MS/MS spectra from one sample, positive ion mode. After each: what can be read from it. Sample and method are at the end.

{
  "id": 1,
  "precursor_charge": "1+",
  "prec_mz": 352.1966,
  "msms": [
  {"moz": 97.065, "h": 84, "annotation": "C6H9O+"},
  {"moz": 99.044, "h": 100, "annotation": "C5H7O2+"},
  {"moz": 101.060, "h": 90, "annotation": "C5H9O2+"},
  {"moz": 131.070, "h": 74, "annotation": "C6H11O3+"},
  {"moz": 139.163, "h": 52},
  {"moz": 140.144, "h": 64},
  {"moz": 153.847, "h": 45},
  {"moz": 168.085, "h": 49},
  {"moz": 175.035, "h": 76},
  {"moz": 188.236, "h": 45},
  {"moz": 269.196, "h": 50},
  {"moz": 272.835, "h": 44}
]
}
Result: Ion formula C15H30NO8+; adduct and structure open. This scan alone may not settle the call. Estimated probability 0.92. RT 3.3 min.

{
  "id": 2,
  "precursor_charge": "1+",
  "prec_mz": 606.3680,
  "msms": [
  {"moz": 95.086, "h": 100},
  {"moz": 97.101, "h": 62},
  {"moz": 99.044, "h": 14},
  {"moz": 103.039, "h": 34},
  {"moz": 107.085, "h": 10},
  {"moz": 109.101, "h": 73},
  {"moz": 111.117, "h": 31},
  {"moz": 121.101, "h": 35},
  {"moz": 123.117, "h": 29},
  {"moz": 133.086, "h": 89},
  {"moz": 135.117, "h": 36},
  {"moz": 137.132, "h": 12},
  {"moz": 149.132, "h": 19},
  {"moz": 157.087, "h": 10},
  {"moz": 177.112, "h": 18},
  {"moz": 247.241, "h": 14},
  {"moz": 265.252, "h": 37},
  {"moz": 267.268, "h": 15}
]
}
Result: Low-mass fragments fit 157.087 C8H13O3+, 149.132 C11H17+, 137.132 C10H17+, 135.117 C10H15+, 123.117 C9H15+, 121.101 C9H13+, 111.117 C8H15+, 109.101 C8H13+, 107.085 C8H11+, 103.039 C4H7O3+, 99.044 C5H7O2+, 97.101 C7H13+, 95.086 C7H11+. RT 3.0 min.

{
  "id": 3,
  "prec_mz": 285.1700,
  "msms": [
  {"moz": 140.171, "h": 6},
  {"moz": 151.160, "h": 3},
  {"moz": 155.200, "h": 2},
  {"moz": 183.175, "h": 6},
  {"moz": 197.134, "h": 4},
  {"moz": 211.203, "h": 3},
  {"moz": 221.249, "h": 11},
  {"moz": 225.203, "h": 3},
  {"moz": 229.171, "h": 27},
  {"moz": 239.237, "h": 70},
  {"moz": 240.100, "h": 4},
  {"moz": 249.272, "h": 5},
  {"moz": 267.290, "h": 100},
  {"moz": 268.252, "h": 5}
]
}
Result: Ion formula C15H25O5+; adduct and structure open. This scan alone may not settle the call. Some main peaks are unassigned, so the spectrum may be mixed. RT 2.9 min.

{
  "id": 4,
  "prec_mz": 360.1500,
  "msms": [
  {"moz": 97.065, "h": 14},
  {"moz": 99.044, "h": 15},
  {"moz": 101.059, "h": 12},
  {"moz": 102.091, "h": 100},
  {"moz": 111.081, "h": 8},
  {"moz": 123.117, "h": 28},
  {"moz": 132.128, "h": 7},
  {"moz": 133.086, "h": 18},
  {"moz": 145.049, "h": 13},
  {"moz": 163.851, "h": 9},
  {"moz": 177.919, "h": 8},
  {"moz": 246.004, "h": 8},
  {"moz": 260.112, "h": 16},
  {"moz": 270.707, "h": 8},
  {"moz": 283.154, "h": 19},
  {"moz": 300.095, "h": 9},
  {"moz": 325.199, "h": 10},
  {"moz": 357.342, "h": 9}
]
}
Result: Low-mass fragments fit 123.117 C9H15+, 111.081 C7H11O+. Tentative formulas, best first: C12H26NO11+ 0.20. RT 3.1 min.

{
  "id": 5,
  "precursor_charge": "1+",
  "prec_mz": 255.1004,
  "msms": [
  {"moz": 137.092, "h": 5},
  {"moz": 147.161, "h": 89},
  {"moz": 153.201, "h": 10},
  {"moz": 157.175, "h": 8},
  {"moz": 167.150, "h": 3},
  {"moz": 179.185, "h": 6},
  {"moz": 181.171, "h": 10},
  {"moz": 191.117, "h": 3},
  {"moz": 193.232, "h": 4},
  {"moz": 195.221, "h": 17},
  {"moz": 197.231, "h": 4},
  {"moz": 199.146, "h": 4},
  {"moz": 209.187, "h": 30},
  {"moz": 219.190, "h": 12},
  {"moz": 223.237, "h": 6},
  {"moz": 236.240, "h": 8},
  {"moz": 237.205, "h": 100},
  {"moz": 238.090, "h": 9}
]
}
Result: Best ion formula, uncertain: C8H19N2O5S+. This scan alone may not settle the call. Some main peaks are unassigned, so the spectrum may be mixed. RT 2.8 min.

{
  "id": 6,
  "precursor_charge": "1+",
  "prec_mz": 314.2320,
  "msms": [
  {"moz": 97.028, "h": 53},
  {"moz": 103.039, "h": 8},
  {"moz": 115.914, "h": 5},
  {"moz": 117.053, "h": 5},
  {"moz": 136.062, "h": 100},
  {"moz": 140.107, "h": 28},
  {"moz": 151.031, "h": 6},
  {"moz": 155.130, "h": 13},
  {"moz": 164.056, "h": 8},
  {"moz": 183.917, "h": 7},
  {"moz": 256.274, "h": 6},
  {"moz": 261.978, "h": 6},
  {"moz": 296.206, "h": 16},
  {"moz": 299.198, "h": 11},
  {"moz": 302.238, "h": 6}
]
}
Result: Best ion formula, uncertain: C17H32NO4+. This scan alone may not settle the call. RT 2.8 min.

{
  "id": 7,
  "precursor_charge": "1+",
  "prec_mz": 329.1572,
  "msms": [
  {"moz": 123.042, "h": 14, "annotation": "C5H8NaO2+"},
  {"moz": 125.021, "h": 4, "annotation": "C4H6NaO3+"},
  {"moz": 135.003, "h": 2},
  {"moz": 137.057, "h": 22, "annotation": "C6H10NaO2+"},
  {"moz": 138.065, "h": 5},
  {"moz": 164.920, "h": 8},
  {"moz": 165.052, "h": 3, "annotation": "C7H10NaO3+"},
  {"moz": 181.083, "h": 10, "annotation": "C8H14NaO3+"},
  {"moz": 183.063, "h": 28, "annotation": "C7H12NaO4+"},
  {"moz": 195.099, "h": 5, "annotation": "C9H16NaO3+"},
  {"moz": 197.057, "h": 5},
  {"moz": 197.078, "h": 39, "annotation": "C8H14NaO4+"},
  {"moz": 217.080, "h": 2},
  {"moz": 239.089, "h": 4, "annotation": "C10H16NaO5+ (C4H10O2 lost)"},
  {"moz": 247.092, "h": 6},
  {"moz": 255.120, "h": 49, "annotation": "C11H20NaO5+ (C3H6O2 lost)"},
  {"moz": 299.109, "h": 2},
  {"moz": 329.157, "h": 100, "annotation": "precursor"}
]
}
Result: Ion C14H26NaO7+, likely [M+Na]+ of C14H26O7; structure open. Estimated probability 0.72. RT 3.4 min.

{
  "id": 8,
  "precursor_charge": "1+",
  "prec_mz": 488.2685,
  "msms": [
  {"moz": 90.063, "h": 7},
  {"moz": 99.044, "h": 29, "annotation": "C5H7O2+"},
  {"moz": 102.067, "h": 5},
  {"moz": 103.039, "h": 5, "annotation": "C4H7O3+"},
  {"moz": 111.044, "h": 17, "annotation": "C6H7O2+"},
  {"moz": 115.076, "h": 5, "annotation": "C6H11O2+"},
  {"moz": 117.091, "h": 5, "annotation": "C6H13O2+"},
  {"moz": 129.055, "h": 6, "annotation": "C6H9O3+"},
  {"moz": 131.070, "h": 14, "annotation": "C6H11O3+"},
  {"moz": 133.086, "h": 100, "annotation": "C6H13O3+"},
  {"moz": 134.089, "h": 14},
  {"moz": 155.071, "h": 15, "annotation": "C8H11O3+"},
  {"moz": 173.082, "h": 5},
  {"moz": 177.112, "h": 29, "annotation": "C8H17O4+"},
  {"moz": 178.115, "h": 5},
  {"moz": 223.093, "h": 5},
  {"moz": 255.119, "h": 5},
  {"moz": 281.136, "h": 6}
]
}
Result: Best ion formula, uncertain: C20H42NO12+. Estimated probability 0.51. RT 3.3 min.

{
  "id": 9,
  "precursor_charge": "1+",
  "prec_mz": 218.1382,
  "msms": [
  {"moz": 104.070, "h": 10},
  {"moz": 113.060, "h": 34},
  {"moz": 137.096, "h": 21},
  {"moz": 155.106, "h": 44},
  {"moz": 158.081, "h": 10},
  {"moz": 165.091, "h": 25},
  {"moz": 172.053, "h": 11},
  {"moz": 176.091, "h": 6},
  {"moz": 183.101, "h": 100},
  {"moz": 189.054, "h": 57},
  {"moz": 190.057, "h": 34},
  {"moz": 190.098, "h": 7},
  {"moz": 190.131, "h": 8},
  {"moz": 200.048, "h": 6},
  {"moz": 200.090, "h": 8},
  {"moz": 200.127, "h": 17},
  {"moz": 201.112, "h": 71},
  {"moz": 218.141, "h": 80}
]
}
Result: Neutral losses: NH3 to 201.112, H2O to 200.127, H2O + NH3 to 183.101. Low-mass fragments fit 104.070 C4H10NO2+. RT 2.9 min.

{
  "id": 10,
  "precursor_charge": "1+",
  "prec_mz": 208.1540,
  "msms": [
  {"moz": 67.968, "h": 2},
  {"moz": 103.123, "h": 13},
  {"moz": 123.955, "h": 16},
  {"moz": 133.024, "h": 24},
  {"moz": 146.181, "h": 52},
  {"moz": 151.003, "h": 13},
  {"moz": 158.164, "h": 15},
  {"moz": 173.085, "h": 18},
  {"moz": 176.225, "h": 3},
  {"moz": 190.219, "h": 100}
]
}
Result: Ion formula C9H22NO4+; adduct and structure open. This scan alone may not settle the call. Some main peaks are unassigned, so the spectrum may be mixed. RT 3.6 min.

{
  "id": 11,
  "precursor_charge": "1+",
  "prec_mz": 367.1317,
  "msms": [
  {"moz": 90.055, "h": 9, "annotation": "C3H8NO2+"},
  {"moz": 91.054, "h": 3},
  {"moz": 114.037, "h": 6, "annotation": "C5H8NS+"},
  {"moz": 116.071, "h": 8, "annotation": "C5H10NO2+"},
  {"moz": 160.043, "h": 100, "annotation": "C6H10NO2S+ (piece *C1NC(C(=O)O)C(C)(C)S1)"},
  {"moz": 176.070, "h": 6, "annotation": "C10H10NO2+"},
  {"moz": 200.037, "h": 5, "annotation": "C8H10NO3S+"},
  {"moz": 203.081, "h": 4, "annotation": "C11H11N2O2+"},
  {"moz": 208.097, "h": 8, "annotation": "C11H14NO3+ (piece *C(NC(=O)Cc1ccccc1)C(=O)OC)"},
  {"moz": 217.064, "h": 43},
  {"moz": 218.048, "h": 2},
  {"moz": 220.042, "h": 16, "annotation": "C11H10NO2S+"},
  {"moz": 232.063, "h": 5, "annotation": "C9H14NO4S+ (piece *C(C(=O)OC)C1NC(C(=O)O)C(C)(C)S1)"},
  {"moz": 234.058, "h": 8, "annotation": "C12H12NO2S+"},
  {"moz": 317.095, "h": 4, "annotation": "C16H17N2O3S+ (CH6O2 lost)"},
  {"moz": 335.106, "h": 27, "annotation": "C16H19N2O4S+ (CH4O lost)"},
  {"moz": 367.133, "h": 3, "annotation": "precursor"}
]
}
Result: Likely COC(=O)C(NC(=O)Cc1ccccc1)C1NC(C(=O)O)C(C)(C)S1 (C17H22N2O5S, [M+H]+). Class: Carboxylic acids and derivatives. Estimated probability 0.72. RT 2.9 min.
Ranked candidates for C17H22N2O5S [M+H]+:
COC(=O)C(NC(=O)Cc1ccccc1)C1NC(C(=O)O)C(C)(C)S1 0.72
none of these 0.28

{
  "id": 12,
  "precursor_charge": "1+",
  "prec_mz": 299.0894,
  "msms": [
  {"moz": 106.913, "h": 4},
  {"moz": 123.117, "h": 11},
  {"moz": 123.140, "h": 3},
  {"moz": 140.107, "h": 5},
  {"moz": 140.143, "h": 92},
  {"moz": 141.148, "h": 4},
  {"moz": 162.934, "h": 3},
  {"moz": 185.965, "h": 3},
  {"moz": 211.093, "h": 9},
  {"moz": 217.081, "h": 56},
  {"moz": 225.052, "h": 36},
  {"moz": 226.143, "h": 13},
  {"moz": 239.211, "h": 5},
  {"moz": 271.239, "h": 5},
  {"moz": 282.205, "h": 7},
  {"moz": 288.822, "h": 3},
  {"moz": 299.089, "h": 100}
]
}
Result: No annotation. RT 3.4 min.

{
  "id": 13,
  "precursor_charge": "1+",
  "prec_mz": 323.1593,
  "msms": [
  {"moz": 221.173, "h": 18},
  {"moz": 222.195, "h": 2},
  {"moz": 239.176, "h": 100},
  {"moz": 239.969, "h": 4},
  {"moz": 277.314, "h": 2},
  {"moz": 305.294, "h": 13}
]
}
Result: Tentative formulas, best first: C14H28O6P+ 0.09. RT 3.0 min.

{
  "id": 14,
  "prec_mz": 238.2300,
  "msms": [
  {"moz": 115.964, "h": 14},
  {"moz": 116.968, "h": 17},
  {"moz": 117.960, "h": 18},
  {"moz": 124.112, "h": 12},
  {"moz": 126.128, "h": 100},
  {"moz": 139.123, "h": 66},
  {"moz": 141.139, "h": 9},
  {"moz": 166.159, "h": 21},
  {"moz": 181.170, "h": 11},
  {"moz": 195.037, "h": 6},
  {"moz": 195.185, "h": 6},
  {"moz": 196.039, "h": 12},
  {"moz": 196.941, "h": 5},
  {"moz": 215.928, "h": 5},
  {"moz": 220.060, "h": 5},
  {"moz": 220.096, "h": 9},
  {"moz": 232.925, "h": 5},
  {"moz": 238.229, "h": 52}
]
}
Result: Low-mass fragments fit 141.139 C8H17N2+. RT 2.6 min.

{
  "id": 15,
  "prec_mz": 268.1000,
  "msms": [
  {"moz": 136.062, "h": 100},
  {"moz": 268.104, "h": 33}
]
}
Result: Best ion formula, uncertain: C13H18NO3S+. This scan alone may not settle the call. Some main peaks are unassigned, so the spectrum may be mixed. RT 2.8 min.

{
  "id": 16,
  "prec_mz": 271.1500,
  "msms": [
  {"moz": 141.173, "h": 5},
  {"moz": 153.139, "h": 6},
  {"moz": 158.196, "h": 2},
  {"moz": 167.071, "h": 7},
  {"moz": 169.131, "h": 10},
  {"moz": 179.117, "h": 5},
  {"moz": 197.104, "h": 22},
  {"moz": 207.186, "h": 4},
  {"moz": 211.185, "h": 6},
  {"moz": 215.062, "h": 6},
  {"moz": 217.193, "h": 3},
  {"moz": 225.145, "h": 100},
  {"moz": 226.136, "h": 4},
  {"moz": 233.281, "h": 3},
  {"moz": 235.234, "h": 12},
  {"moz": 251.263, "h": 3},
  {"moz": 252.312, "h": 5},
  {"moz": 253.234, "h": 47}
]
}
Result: Neutral losses: CH2O2 to 225.145. RT 2.9 min.

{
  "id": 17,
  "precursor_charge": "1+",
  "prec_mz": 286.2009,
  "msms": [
  {"moz": 123.117, "h": 42, "annotation": "C9H15+"},
  {"moz": 138.063, "h": 7},
  {"moz": 140.106, "h": 6, "annotation": "C8H14NO+"},
  {"moz": 140.143, "h": 21, "annotation": "C9H18N+"},
  {"moz": 141.147, "h": 10},
  {"moz": 151.076, "h": 7, "annotation": "C9H11O2+"},
  {"moz": 152.078, "h": 8},
  {"moz": 152.151, "h": 10},
  {"moz": 166.094, "h": 7},
  {"moz": 168.138, "h": 100, "annotation": "C10H18NO+"},
  {"moz": 174.149, "h": 8, "annotation": "C9H20NO2+"},
  {"moz": 198.084, "h": 8},
  {"moz": 212.173, "h": 9},
  {"moz": 222.157, "h": 12},
  {"moz": 224.172, "h": 8},
  {"moz": 240.168, "h": 60},
  {"moz": 250.152, "h": 7},
  {"moz": 268.163, "h": 25}
]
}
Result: Ion formula C15H28NO4+; adduct and structure open. This scan alone may not settle the call. Estimated probability 0.91. RT 2.8 min.

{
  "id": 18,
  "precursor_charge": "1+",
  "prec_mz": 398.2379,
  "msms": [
  {"moz": 95.086, "h": 7, "annotation": "C7H11+"},
  {"moz": 97.065, "h": 9, "annotation": "C6H9O+"},
  {"moz": 99.045, "h": 8, "annotation": "C5H7O2+"},
  {"moz": 103.039, "h": 22, "annotation": "C4H7O3+"},
  {"moz": 113.060, "h": 7, "annotation": "C6H9O2+"},
  {"moz": 123.081, "h": 9, "annotation": "C8H11O+"},
  {"moz": 126.022, "h": 44},
  {"moz": 129.055, "h": 6, "annotation": "C6H9O3+"},
  {"moz": 133.085, "h": 10, "annotation": "C6H13O3+"},
  {"moz": 160.097, "h": 100, "annotation": "C7H14NO3+"},
  {"moz": 160.145, "h": 8},
  {"moz": 167.107, "h": 6, "annotation": "C10H15O2+"},
  {"moz": 184.073, "h": 19, "annotation": "C9H12O4+•"},
  {"moz": 199.871, "h": 6},
  {"moz": 204.948, "h": 6},
  {"moz": 291.238, "h": 9}
]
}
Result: Best ion formula, uncertain: C17H36NO9+. Another ion of the same compound would help confirm this. Estimated probability 0.62. RT 3.2 min.

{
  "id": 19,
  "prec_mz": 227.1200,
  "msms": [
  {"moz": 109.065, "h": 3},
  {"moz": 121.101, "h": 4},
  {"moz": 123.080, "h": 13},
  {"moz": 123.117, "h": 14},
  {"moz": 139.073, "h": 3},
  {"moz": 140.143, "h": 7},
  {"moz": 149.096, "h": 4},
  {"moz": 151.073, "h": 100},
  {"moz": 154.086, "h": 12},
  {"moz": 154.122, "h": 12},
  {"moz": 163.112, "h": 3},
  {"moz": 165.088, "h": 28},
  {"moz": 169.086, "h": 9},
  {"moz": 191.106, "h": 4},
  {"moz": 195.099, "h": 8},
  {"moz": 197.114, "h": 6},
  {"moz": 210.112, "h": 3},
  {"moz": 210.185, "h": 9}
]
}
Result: Low-mass fragments fit 140.143 C9H18N+, 123.117 C9H15+. RT 3.9 min.

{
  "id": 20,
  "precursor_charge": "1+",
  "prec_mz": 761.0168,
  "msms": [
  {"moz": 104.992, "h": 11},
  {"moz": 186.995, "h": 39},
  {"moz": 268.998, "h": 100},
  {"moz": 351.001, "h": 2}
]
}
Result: Probably not a sample metabolite as such: salt cluster ion, C18H27O18Na10+. Estimated probability 0.85. RT 3.3 min.

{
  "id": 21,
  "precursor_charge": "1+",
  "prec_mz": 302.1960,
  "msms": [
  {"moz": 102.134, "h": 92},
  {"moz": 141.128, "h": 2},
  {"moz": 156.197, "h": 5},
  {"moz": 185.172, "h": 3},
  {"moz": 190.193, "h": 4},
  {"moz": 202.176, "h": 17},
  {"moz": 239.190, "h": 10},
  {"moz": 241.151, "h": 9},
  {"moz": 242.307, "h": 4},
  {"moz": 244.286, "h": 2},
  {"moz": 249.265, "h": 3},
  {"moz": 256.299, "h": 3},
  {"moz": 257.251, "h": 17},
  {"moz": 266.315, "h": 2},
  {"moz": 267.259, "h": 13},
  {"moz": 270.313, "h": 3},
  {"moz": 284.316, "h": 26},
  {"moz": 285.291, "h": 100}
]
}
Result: Ion formula C15H28NO5+; adduct and structure open. This scan alone may not settle the call. Some main peaks are unassigned, so the spectrum may be mixed. RT 2.8 min.

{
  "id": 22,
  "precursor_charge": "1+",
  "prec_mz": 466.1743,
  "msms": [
  {"moz": 99.044, "h": 5, "annotation": "C5H7O2+"},
  {"moz": 103.039, "h": 6, "annotation": "C4H7O3+"},
  {"moz": 113.061, "h": 5, "annotation": "C6H9O2+"},
  {"moz": 123.081, "h": 4},
  {"moz": 133.086, "h": 14, "annotation": "C6H13O3+"},
  {"moz": 179.046, "h": 26, "annotation": "C6H12O4P+"},
  {"moz": 180.051, "h": 10},
  {"moz": 292.203, "h": 11, "annotation": "C14H31NO3P+"},
  {"moz": 293.207, "h": 8},
  {"moz": 319.181, "h": 6},
  {"moz": 337.023, "h": 16, "annotation": "C11H15O8P2+"},
  {"moz": 377.269, "h": 5},
  {"moz": 393.086, "h": 100, "annotation": "C15H23O8P2+ (C4H11N lost)"},
  {"moz": 403.242, "h": 13},
  {"moz": 409.116, "h": 30, "annotation": "C16H27O8P2+ (C3H7N lost)"},
  {"moz": 410.121, "h": 42},
  {"moz": 449.148, "h": 9, "annotation": "C19H31O8P2+ (NH3 lost)"},
  {"moz": 466.180, "h": 15, "annotation": "precursor"}
]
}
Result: Best ion formula, uncertain: C19H34NO8P2+. Another ion of the same compound would help confirm this. Estimated probability 0.56. RT 2.9 min.

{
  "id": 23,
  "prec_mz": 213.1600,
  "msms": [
  {"moz": 96.081, "h": 6, "annotation": "C6H10N+"},
  {"moz": 98.096, "h": 18, "annotation": "C6H12N+"},
  {"moz": 111.081, "h": 1, "annotation": "C7H11O+"},
  {"moz": 112.112, "h": 5, "annotation": "C7H14N+"},
  {"moz": 114.091, "h": 3, "annotation": "C6H12NO+ (C5H9NO lost)"},
  {"moz": 123.117, "h": 12, "annotation": "C9H15+ (C2H6N2O2 lost)"},
  {"moz": 138.128, "h": 31, "annotation": "C9H16N+ (C2H5NO2 lost)"},
  {"moz": 140.107, "h": 16, "annotation": "C8H14NO+ (C3H7NO lost)"},
  {"moz": 140.143, "h": 5, "annotation": "C9H18N+ (C2H3NO2 lost)"},
  {"moz": 153.092, "h": 2, "annotation": "C9H13O2+ (C2H8N2 lost)"},
  {"moz": 153.138, "h": 23, "annotation": "C9H17N2+ (C2H4O2 lost)"},
  {"moz": 155.069, "h": 2},
  {"moz": 156.101, "h": 3, "annotation": "C8H14NO2+ (C3H7N lost)"},
  {"moz": 177.091, "h": 2},
  {"moz": 195.102, "h": 2},
  {"moz": 195.139, "h": 2},
  {"moz": 196.169, "h": 15},
  {"moz": 213.159, "h": 100, "annotation": "precursor"}
]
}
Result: Best ion formula, uncertain: C11H21N2O2+. Estimated probability 0.73. RT 3.9 min.

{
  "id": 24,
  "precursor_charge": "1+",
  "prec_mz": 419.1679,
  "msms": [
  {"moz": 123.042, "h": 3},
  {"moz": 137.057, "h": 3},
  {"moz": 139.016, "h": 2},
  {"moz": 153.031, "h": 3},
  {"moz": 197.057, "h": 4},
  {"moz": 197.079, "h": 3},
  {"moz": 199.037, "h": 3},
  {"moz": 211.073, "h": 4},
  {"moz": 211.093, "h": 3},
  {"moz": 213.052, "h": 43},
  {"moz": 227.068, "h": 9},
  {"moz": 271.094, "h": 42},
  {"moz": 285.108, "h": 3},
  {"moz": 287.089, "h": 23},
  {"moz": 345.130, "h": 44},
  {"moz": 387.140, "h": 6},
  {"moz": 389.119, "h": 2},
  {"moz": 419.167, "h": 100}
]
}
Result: Tentative formulas, best first: C20H28NaO8+ 0.13. RT 3.4 min.

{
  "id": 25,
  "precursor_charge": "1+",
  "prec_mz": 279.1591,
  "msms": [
  {"moz": 95.086, "h": 40, "annotation": "C7H11+"},
  {"moz": 109.101, "h": 41, "annotation": "C8H13+"},
  {"moz": 121.101, "h": 27, "annotation": "C9H13+"},
  {"moz": 123.117, "h": 30, "annotation": "C9H15+"},
  {"moz": 137.095, "h": 30, "annotation": "C9H13O+"},
  {"moz": 147.117, "h": 14, "annotation": "C11H15+"},
  {"moz": 149.023, "h": 100, "annotation": "C8H5O3+"},
  {"moz": 149.097, "h": 18},
  {"moz": 158.908, "h": 14},
  {"moz": 179.007, "h": 12},
  {"moz": 194.793, "h": 12},
  {"moz": 195.929, "h": 18},
  {"moz": 209.771, "h": 13},
  {"moz": 213.939, "h": 23},
  {"moz": 218.931, "h": 14},
  {"moz": 255.994, "h": 15},
  {"moz": 261.144, "h": 16},
  {"moz": 261.221, "h": 29}
]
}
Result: Ion C16H23O4+, likely [M+H]+ of C16H22O4; structure open. Class: Benzene and substituted derivatives. Estimated probability 0.86. RT 2.5 min.
Ranked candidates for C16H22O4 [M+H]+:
Dibutyl phthalate, CCCCOC(=O)c1ccccc1C(=O)OCCCC 0.13
Octyl hydrogen phthalate, CCCCCCCCOC(=O)c1ccccc1C(=O)O 0.03
none of these 0.84

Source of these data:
Organism or sample type: Homo sapiens
Mass spectrometer: LTQ Orbitrap Velos
Study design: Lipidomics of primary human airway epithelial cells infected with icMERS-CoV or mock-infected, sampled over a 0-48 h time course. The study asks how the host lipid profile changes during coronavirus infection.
Run details: method: lipidomics LC-MS/MS positive mode, HSS T3 column, LTQ Orbitrap Velos; material: primary human airway epithelial cells; treatment: icMERS-CoV infection; time: 24 h
Dataset: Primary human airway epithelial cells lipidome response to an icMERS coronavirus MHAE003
